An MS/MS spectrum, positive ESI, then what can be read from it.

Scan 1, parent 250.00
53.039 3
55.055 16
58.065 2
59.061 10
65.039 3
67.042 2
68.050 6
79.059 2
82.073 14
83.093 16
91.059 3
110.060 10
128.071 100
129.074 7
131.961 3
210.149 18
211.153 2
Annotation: Likely inorganic or metal-containing ion. A better scan would help confirm this. It comes off at 419 s.

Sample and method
Organism listed for the study: Air samples (PM2.5)
MS platform: Q Exactive HF-X
Study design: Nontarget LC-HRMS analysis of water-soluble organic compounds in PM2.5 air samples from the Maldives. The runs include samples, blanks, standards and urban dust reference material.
Material: PM2.5 air particulate
Extract: water (water-soluble organic compounds)
Dataset: MCOH LC-Orbitrap HRMS ESI+ WSOC Dataset
Keywords: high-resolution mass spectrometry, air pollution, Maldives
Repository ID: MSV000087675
